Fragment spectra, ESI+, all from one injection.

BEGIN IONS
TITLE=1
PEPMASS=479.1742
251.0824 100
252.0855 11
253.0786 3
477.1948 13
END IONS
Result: Best ion formula, uncertain: C20H32N4NaO4S2+. Observed at 176 s.

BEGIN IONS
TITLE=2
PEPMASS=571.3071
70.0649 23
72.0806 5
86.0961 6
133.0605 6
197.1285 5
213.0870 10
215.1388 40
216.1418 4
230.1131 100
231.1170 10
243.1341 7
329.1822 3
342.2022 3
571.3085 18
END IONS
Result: C25H43N6O9+; most likely C25H42N6O9 as [M+H]+. No structure assigned. This scan alone may not settle the call. Observed at 179 s.
Candidates for C25H42N6O9 [M+H]+, with the chance of each: CCC(C)C(NC(=O)C(N)CCC(=O)O)C(=O)NC(C(=O)N1CCCC1C(=O)NC(CC(N)=O)C(=O)O)C(C)C (40%) | none of these (60%)

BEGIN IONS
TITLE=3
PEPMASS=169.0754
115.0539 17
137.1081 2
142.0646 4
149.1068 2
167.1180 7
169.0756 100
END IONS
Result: Tentatively Norharman, c1ccc2c(c1)[nH]c1cnccc12 (C11H8N2, [M+H]+). Observed at 191 s.
Candidates for C11H8N2 [M+H]+, with the chance of each: Norharman, c1ccc2c(c1)[nH]c1cnccc12 (54%) | 5-Carboline, c1ccc2c(c1)[nH]c1ccncc12 (4%) | none of these (42%)

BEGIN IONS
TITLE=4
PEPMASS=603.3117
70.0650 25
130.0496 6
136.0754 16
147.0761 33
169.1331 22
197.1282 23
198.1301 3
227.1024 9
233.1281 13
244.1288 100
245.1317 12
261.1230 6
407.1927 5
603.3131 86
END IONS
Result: [M+H]+ of C29H42N6O8; probably CC(C)C(N)C(=O)N1CCCC1C(=O)NC(Cc1ccc(O)cc1)C(=O)N1CCCC1C(=O)NC(CCC(N)=O)C(=O)O or a near isomer. Observed at 192 s.
Candidates for C29H42N6O8 [M+H]+, with the chance of each: CC(C)C(N)C(=O)N1CCCC1C(=O)NC(Cc1ccc(O)cc1)C(=O)N1CCCC1C(=O)NC(CCC(N)=O)C(=O)O (79%) | none of these (21%)

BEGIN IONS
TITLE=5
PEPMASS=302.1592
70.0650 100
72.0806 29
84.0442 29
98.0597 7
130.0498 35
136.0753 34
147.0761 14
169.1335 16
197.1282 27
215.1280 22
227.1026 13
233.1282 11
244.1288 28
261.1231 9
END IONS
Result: By mass alone: 169.1335 C9H17N2O+, 130.0498 C5H8NO3+, 84.0442 C4H6NO+, 72.0806 C4H10N+, 70.0650 C4H8N+. Commonly read as 84.0442 (glutamate or glutamine fragment), 70.0650 (proline immonium), though other structures fit. Observed at 193 s.

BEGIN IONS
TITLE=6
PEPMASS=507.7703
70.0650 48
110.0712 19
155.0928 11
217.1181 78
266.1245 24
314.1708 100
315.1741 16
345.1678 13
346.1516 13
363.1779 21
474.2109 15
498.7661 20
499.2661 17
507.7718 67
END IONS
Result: By mass alone: 110.0712 C5H8N3+, 70.0650 C4H8N+. Commonly read as 110.0712 (histidine immonium), 70.0650 (proline immonium), though other structures fit. Observed at 200 s.

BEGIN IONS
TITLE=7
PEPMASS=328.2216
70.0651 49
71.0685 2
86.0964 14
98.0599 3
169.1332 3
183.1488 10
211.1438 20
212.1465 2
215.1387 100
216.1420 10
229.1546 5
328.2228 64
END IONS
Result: [M+H]+ of C16H29N3O4; a weak lead is CCC(C)C(NC(=O)C1CCCN1C(=O)C(N)C(C)C)C(=O)O or something close to it. Observed at 200 s.
Candidates for C16H29N3O4 [M+H]+, with the chance of each: Ile-Pro-Val, CCC(C)C(N)C(=O)N1CCCC1C(=O)NC(C(=O)O)C(C)C (28%) | Leu-Pro-Val, CC(C)CC(N)C(=O)N1CCCC1C(=O)NC(C(=O)O)C(C)C (10%) | CCC(C)C(NC(=O)C1CCCN1C(=O)C(N)C(C)C)C(=O)O (3%) | none of these (59%)

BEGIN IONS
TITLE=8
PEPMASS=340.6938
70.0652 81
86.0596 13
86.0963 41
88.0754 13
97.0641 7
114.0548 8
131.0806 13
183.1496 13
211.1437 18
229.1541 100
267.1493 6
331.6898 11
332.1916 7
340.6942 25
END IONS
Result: By mass alone: 131.0806 C5H11N2O2+, 114.0548 C5H8NO2+, 88.0754 C4H10NO+, 86.0963 C5H12N+, 86.0596 C4H8NO+, 70.0652 C4H8N+. Commonly read as 86.0963 (leucine or isoleucine immonium), 70.0652 (proline immonium), though other structures fit. Observed at 203 s.

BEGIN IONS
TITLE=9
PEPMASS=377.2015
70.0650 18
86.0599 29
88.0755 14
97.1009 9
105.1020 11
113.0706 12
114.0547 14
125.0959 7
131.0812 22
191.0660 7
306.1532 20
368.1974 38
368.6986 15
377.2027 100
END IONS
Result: By mass alone: 131.0812 C5H11N2O2+, 114.0547 C5H8NO2+, 113.0706 C5H9N2O+, 105.1020 C4H13N2O+, 97.1009 C7H13+, 88.0755 C4H10NO+, 86.0599 C4H8NO+, 70.0650 C4H8N+. Commonly read as 70.0650 (proline immonium), though other structures fit. Observed at 205 s.

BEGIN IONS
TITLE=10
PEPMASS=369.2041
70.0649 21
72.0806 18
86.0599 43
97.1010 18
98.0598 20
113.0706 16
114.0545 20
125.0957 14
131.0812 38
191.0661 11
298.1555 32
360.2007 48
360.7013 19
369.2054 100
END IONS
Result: By mass alone: 131.0812 C5H11N2O2+, 114.0545 C5H8NO2+, 113.0706 C5H9N2O+, 98.0598 C5H8NO+, 97.1010 C7H13+, 86.0599 C4H8NO+, 72.0806 C4H10N+, 70.0649 C4H8N+. Commonly read as 70.0649 (proline immonium), though other structures fit. Observed at 208 s.

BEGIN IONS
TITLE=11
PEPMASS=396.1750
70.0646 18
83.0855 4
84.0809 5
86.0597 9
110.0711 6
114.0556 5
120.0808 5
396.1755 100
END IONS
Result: Candidate ion formulas, none certain: C18H26N3O7+ (score 0.70, explains 100%). The first would be C18H25N3O7 as [M+H]+. By mass alone: 114.0556 C5H8NO2+, 110.0711 C5H8N3+, 86.0597 C4H8NO+, 84.0809 C5H10N+, 83.0855 C6H11+, 70.0646 C4H8N+. Commonly read as 110.0711 (histidine immonium), 84.0809 (lysine or pipecolate immonium), 70.0646 (proline immonium), though other structures fit. Observed at 208 s.

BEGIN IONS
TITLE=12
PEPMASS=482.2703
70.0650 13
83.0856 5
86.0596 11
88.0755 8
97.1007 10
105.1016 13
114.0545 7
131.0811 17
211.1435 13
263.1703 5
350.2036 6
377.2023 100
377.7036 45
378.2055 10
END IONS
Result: By mass alone: 131.0811 C5H11N2O2+, 114.0545 C5H8NO2+, 105.1016 C4H13N2O+, 97.1007 C7H13+, 88.0755 C4H10NO+, 86.0596 C4H8NO+, 70.0650 C4H8N+. Observed at 210 s.

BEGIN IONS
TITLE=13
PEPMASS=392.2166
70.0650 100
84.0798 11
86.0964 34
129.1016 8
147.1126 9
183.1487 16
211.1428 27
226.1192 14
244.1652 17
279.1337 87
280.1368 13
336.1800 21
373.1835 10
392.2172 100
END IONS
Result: [M+H]+ of C20H29N3O5; a weak lead is Ile-Pro-Tyr, CCC(C)C(N)C(=O)N1CCCC1C(=O)NC(Cc1ccc(O)cc1)C(=O)O or something close to it. Likely class: Carboxylic acids and derivatives. Observed at 212 s.
Candidates for C20H29N3O5 [M+H]+, with the chance of each: Ile-Pro-Tyr, CCC(C)C(N)C(=O)N1CCCC1C(=O)NC(Cc1ccc(O)cc1)C(=O)O (29%) | Leu-Pro-Tyr, CC(C)CC(N)C(=O)N1CCCC1C(=O)NC(Cc1ccc(O)cc1)C(=O)O (15%) | none of these (56%)

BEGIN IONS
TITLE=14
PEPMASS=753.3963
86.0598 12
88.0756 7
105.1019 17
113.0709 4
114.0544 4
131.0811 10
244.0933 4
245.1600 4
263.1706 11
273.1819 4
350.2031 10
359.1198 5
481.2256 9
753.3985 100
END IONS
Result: By mass alone: 131.0811 C5H11N2O2+, 114.0544 C5H8NO2+, 113.0709 C5H9N2O+, 105.1019 C4H13N2O+, 88.0756 C4H10NO+, 86.0598 C4H8NO+. Observed at 213 s.

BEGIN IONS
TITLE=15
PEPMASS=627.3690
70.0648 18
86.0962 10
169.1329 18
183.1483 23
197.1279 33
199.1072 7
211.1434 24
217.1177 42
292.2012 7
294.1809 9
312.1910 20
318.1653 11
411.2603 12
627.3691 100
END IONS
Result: [M+H]+ of C29H50N6O9; a weak lead is CCC(C)C(NC(=O)C1CCCN1C(=O)C(N)C(C)C)C(=O)NC(C(=O)N1CCCC1C(=O)NC(C(=O)O)C(C)O)C(C)O or something close to it. Observed at 215 s.
Candidates for C29H50N6O9 [M+H]+, with the chance of each: CCC(C)C(NC(=O)C1CCCN1C(=O)C(N)C(C)C)C(=O)NC(C(=O)N1CCCC1C(=O)NC(C(=O)O)C(C)O)C(C)O (12%) | CC(C)CC(NC(=O)C1CCCN1C(=O)C(N)C(C)C)C(=O)NC(C(=O)N1CCCC1C(=O)NC(C(=O)O)C(C)O)C(C)O (in silico) (3%) | none of these (85%)

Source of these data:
Sample origin: Burkholderia
MS platform: impact
Time: 24 h
Medium: LB
Extract: solid-phase extraction
Strain: Burkholderia multivorans CF-2
Title: Burkholderia trimethoprim LB
Repository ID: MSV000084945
